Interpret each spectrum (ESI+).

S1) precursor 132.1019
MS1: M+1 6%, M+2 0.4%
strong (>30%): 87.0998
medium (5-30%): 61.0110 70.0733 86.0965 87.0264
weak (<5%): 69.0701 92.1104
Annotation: C6H14NO2+; most likely C6H13NO2 as [M+H]+. No structure assigned. Much of the strong signal is not assigned to this ion. Elutes at 647 s. Collision energy 53.

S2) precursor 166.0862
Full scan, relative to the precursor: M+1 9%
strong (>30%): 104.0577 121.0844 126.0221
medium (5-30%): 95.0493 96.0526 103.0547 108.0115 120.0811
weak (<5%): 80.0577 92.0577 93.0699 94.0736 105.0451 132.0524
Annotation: The ion is C9H12NO2+. Much of the strong signal is not assigned to this ion. Elutes at 667 s. Collision energy 53.

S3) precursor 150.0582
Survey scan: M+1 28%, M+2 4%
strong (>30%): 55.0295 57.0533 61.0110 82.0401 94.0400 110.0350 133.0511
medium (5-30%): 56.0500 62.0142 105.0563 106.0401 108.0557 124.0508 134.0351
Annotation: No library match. Formula: undetermined. Fragments with one fitting formula: 56.0500 C3H6N+. Elutes at 679 s. Collision energy 53.

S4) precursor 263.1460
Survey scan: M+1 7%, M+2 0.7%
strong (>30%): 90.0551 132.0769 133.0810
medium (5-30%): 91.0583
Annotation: Best ion formula, uncertain: C8H19N6O4+. Likely class: Carboxylic acids and derivatives. Confidence 0.86. Elutes at 676 s. Collision energy 53.
Peaks:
- 90.0551 C3H8NO2+
- 132.0769 C4H10N3O2+

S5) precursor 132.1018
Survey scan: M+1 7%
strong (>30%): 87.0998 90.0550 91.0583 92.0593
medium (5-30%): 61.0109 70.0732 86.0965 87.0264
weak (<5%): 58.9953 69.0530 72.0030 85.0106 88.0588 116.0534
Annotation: C6H14NO2+; most likely C6H13NO2 as [M+H]+. No structure assigned. Much of the strong signal is not assigned to this ion. Elutes at 670 s. Collision energy 53.

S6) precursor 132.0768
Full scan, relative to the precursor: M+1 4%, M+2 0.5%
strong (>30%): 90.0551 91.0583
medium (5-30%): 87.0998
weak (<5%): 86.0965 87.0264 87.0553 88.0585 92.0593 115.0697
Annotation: The ion is C4H10N3O2+. Much of the strong signal is not assigned to this ion. Elutes at 673 s. Collision energy 53.

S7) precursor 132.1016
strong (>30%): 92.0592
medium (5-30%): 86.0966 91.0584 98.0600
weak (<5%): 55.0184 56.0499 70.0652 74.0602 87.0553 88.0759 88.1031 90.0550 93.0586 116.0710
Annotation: The ion is C6H14NO2+. This scan alone may not settle the call. Much of the strong signal is not assigned to this ion. The spectrum may be mixed. Elutes at 673 s. Collision energy 53.

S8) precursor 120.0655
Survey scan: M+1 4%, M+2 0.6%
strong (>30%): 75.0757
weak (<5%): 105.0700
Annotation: Best ion formula, uncertain: C4H10NO3+. Much of the strong signal is not assigned to this ion. Elutes at 669 s. Collision energy 53.

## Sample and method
Mass spectrometer: Thermo Q Exactive Orbitrap
Preparation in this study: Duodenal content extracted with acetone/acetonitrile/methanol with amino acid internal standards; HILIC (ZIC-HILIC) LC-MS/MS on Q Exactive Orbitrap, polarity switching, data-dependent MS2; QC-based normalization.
Run details: run type: pooled QC; chromatography: HILIC; Merck SeQuant ZIC-HILIC (150 x 2.1 mm, 5 µm); material: Duodenum; sample source: Quality Control; treatment group: Quality Control
Dataset: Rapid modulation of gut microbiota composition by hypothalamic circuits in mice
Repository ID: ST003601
